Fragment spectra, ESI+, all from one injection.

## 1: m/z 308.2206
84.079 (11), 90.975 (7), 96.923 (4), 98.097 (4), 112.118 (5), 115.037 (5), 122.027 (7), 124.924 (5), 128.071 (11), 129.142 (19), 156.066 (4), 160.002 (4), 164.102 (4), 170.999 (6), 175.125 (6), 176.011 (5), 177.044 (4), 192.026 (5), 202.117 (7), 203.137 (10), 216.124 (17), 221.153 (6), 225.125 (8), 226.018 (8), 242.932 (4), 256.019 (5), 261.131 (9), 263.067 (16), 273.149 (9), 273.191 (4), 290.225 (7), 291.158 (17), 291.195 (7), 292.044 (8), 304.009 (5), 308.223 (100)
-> Losses from the precursor: NH3 to 291.195. Fragments with one fitting formula: 98.097 C6H12N+. Elutes at 0.3 min.

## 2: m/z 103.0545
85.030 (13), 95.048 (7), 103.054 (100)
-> Ion formula C8H7+; adduct and structure open. A better scan would help confirm this. Elutes at 0.7 min.

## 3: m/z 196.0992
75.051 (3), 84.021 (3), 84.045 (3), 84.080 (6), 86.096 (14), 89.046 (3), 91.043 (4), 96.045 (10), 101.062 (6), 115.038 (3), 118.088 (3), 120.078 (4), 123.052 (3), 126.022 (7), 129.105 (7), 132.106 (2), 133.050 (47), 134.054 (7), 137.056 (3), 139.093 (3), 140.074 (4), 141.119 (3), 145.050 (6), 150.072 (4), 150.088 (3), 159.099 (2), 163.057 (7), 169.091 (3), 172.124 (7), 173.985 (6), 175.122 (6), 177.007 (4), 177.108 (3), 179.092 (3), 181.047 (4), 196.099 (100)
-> Ion formula probably C10H14NO3+. A better scan would help confirm this. Elutes at 0.7 min.

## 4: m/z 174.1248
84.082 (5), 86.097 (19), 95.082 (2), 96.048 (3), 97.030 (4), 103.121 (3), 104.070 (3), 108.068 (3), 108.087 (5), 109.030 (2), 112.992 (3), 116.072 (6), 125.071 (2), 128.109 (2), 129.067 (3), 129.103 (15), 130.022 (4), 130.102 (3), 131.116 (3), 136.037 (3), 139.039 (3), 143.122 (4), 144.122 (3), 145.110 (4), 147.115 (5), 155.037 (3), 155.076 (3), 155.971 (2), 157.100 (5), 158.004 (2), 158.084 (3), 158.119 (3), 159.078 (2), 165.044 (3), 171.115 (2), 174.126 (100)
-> Ion formula probably C7H16N3O2+. A better scan would help confirm this. Elutes at 0.7 min.

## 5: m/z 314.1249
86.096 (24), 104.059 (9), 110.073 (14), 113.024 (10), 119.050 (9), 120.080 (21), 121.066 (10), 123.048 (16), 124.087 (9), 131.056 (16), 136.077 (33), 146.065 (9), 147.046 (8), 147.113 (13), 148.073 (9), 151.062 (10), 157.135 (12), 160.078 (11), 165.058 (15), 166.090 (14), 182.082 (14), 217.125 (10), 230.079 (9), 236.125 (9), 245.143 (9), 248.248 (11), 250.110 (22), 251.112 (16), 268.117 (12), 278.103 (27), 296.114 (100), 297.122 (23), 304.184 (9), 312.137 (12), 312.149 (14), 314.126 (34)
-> Ion formula probably C14H20NO7+. Elutes at 0.8 min.
Peaks: m/z 314.126 C14H20NO7+ (precursor) | m/z 296.114 C14H18NO6+ | m/z 278.103 C14H16NO5+ | m/z 268.117 C13H18NO5+ | m/z 250.110 C13H16NO4+ | m/z 182.082 C9H12NO3+ | m/z 160.078 C10H10NO+ | m/z 151.062 C5H11O5+ | m/z 147.046 C9H7O2+ | m/z 136.077 C8H10NO+ | m/z 121.066 C8H9O+ | m/z 120.080 C8H10N+ | m/z 119.050 C8H7O+ | m/z 113.024 C5H5O3+ | m/z 86.096 C5H12N+

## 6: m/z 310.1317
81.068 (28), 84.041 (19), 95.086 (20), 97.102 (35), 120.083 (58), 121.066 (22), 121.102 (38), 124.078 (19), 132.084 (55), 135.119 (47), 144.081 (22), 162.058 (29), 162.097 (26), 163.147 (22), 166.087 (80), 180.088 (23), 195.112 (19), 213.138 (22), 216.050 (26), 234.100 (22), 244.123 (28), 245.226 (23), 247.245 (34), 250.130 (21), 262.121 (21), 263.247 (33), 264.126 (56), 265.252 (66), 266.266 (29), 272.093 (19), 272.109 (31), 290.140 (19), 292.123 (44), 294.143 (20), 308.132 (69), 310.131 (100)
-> Losses from the precursor: H2O to 292.123, CH2O2 to 264.126. Fragments with one fitting formula: 124.078 C7H10NO+, 97.102 C7H13+. Elutes at 1.0 min.

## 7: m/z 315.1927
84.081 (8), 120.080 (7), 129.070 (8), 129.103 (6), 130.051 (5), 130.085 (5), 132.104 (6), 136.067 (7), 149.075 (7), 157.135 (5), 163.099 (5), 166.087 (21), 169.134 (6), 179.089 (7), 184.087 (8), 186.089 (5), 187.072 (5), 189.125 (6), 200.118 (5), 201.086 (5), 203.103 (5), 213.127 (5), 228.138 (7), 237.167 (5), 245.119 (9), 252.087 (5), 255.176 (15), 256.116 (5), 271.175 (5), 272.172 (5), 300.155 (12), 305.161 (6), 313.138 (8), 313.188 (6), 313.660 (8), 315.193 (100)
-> Losses from the precursor: C6H10O4 to 169.134. Fragments with one fitting formula: 84.081 C5H10N+. Commonly read as 84.081 (lysine or pipecolate immonium), though other structures fit. Elutes at 1.1 min.

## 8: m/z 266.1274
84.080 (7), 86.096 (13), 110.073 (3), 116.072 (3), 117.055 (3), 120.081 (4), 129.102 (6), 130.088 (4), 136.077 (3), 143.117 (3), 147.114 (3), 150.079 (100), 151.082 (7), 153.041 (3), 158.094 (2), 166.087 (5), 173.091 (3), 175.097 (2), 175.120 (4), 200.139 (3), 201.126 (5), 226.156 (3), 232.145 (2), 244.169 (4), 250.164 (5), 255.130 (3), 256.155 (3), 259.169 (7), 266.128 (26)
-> C11H16N5O3+; most likely C11H15N5O3 as [M+H]+. No structure assigned. Elutes at 1.7 min.
Chance of each structure for C11H15N5O3 [M+H]+: N6-Methyl-deoxyadenosine, CNc1ncnc2c1ncn2C1CC(O)C(CO)O1, p=0.21 | none of these, p=0.79
Peaks: m/z 266.128 C11H16N5O3+ (precursor) | m/z 166.087 C9H12NO2+ | m/z 150.079 C6H8N5+ | m/z 130.088 C6H12NO2+ | m/z 129.102 C6H13N2O+ | m/z 86.096 C5H12N+ | m/z 84.080 C5H10N+

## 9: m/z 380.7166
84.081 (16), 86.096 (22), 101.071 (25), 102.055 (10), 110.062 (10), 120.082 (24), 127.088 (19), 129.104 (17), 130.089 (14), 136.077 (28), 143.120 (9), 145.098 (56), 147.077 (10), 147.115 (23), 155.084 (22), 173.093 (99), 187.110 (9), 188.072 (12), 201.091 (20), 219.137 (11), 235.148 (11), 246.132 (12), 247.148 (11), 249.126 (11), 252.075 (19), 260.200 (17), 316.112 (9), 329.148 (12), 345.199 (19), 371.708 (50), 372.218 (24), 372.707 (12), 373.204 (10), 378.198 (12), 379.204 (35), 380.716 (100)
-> Fragments with one fitting formula: 129.104 C6H13N2O+, 127.088 C6H11N2O+, 110.062 C6H8NO+, 102.055 C4H8NO2+, 101.071 C4H9N2O+, 86.096 C5H12N+, 84.081 C5H10N+. Commonly read as 86.096 (leucine or isoleucine immonium), 84.081 (lysine or pipecolate immonium), though other structures fit. Elutes at 1.8 min.

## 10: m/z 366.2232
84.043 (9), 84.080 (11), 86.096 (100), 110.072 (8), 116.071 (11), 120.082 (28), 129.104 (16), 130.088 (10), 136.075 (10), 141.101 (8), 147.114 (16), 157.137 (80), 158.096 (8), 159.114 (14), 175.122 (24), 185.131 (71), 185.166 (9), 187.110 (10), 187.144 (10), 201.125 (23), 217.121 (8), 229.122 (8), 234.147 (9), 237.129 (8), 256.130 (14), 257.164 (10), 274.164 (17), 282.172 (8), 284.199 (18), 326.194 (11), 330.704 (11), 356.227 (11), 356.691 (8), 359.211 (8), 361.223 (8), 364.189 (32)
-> Fragments with one fitting formula: 129.104 C6H13N2O+, 120.082 C8H10N+, 116.071 C5H10NO2+, 86.096 C5H12N+, 84.080 C5H10N+. Commonly read as 120.082 (phenylalanine immonium), 86.096 (leucine or isoleucine immonium), though other structures fit. Elutes at 2.1 min.

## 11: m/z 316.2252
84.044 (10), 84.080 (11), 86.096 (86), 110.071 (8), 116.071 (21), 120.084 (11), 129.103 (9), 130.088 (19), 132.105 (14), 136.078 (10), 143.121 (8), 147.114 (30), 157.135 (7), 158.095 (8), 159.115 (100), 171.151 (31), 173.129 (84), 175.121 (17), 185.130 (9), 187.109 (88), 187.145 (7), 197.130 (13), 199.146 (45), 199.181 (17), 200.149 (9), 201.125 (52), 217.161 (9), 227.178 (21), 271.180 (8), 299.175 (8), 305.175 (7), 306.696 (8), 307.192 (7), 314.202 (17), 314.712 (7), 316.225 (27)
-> C15H30N3O4+; most likely C15H29N3O4 as [M+H]+. No structure assigned. Elutes at 2.2 min.
Peaks: m/z 316.225 C15H30N3O4+ (precursor) | m/z 227.178 C12H23N2O2+ | m/z 201.125 C9H17N2O3+ | m/z 199.181 C11H23N2O+ | m/z 199.146 C10H19N2O2+ | m/z 197.130 C10H17N2O2+ | m/z 187.145 C9H19N2O2+ | m/z 187.109 C8H15N2O3+ | m/z 185.130 C9H17N2O2+ | m/z 173.129 C8H17N2O2+ | m/z 171.151 C9H19N2O+ | m/z 157.135 C8H17N2O+ | m/z 147.114 C6H15N2O2+ | m/z 136.078 C8H10NO+ | m/z 130.088 C6H12NO2+ | m/z 129.103 C6H13N2O+ | m/z 116.071 C5H10NO2+ | m/z 110.071 C5H8N3+ | m/z 86.096 C5H12N+ | m/z 84.080 C5H10N+ | m/z 84.044 C4H6NO+

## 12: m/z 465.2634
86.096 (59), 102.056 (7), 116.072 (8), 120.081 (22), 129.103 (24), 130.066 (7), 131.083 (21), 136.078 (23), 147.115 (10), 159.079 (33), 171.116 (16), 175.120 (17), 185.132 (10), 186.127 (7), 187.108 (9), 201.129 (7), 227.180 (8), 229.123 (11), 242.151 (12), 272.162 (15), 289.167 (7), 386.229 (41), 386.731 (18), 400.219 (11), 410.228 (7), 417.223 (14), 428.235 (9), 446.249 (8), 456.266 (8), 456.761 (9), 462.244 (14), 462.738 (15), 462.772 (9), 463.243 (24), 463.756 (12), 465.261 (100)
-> Fragments with one fitting formula: 116.072 C5H10NO2+, 102.056 C4H8NO2+, 86.096 C5H12N+. Commonly read as 86.096 (leucine or isoleucine immonium), though other structures fit. Elutes at 2.3 min.

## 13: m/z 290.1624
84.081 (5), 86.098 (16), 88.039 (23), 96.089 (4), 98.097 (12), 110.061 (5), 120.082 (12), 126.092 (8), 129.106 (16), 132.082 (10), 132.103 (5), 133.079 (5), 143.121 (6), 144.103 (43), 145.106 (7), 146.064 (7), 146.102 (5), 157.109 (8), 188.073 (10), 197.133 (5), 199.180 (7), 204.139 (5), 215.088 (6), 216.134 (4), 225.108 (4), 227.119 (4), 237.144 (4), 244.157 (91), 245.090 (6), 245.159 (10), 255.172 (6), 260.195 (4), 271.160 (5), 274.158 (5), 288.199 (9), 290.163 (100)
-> Ranked ion formulas (unconfirmed): C13H24NO6+ 0.63. The first would be C13H23NO6 as [M+H]+. Assuming C13H24NO6+: main product ions: 244.157 C12H22NO4+, 188.073 C11H10NO2+, 144.103 C7H14NO2+, 132.103 C6H14NO2+, 132.082 C9H10N+, 126.092 C7H12NO+, 120.082 C8H10N+, 110.061 C6H8NO+, 98.097 C6H12N+, 88.039 C3H6NO2+, 86.098 C5H12N+, 84.081 C5H10N+. Losses from the precursor: CH2O2 to 244.157, C6H10O4 to 144.103. Elutes at 2.5 min.

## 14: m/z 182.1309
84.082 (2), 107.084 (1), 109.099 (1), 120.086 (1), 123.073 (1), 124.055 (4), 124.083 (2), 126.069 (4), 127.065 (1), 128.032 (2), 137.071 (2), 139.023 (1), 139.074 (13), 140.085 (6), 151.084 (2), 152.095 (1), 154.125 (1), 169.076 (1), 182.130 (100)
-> Losses from the precursor: C3H6 to 140.085, C4H8 to 126.069. Fragments with one fitting formula: 154.125 C9H16NO+, 84.082 C5H10N+. Elutes at 2.5 min.

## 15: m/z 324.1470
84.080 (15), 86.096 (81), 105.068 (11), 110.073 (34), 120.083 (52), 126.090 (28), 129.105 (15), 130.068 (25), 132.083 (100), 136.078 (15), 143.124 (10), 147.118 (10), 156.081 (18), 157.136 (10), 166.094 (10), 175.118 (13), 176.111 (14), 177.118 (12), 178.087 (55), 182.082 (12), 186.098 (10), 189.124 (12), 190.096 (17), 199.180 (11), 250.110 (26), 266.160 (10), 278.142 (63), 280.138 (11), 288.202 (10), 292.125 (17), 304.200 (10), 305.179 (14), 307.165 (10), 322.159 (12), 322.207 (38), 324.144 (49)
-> Ranked ion formulas (unconfirmed): C13H26NO6S+ 0.15. Losses from the precursor: CH2O2 to 278.142, C6H10O4 to 178.087. Fragments with one fitting formula: 157.136 C8H17N2O+, 147.118 C11H15+, 86.096 C5H12N+, 84.080 C5H10N+. Commonly read as 86.096 (leucine or isoleucine immonium), 84.080 (lysine or pipecolate immonium), though other structures fit. Elutes at 2.9 min.

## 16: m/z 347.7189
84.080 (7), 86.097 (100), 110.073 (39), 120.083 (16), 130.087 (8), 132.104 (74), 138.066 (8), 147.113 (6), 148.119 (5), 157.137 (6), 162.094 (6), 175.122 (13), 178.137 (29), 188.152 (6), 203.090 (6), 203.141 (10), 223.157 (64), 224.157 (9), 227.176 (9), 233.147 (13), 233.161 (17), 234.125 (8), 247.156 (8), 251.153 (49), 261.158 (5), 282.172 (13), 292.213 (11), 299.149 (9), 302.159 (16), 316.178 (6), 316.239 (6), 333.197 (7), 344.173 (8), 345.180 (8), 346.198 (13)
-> Fragments with one fitting formula: 132.104 C6H14NO2+, 86.097 C5H12N+, 84.080 C5H10N+. Commonly read as 86.097 (leucine or isoleucine immonium), though other structures fit. Elutes at 3.1 min.

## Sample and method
Organism: Mus musculus
Acquired on: maXis
Preparation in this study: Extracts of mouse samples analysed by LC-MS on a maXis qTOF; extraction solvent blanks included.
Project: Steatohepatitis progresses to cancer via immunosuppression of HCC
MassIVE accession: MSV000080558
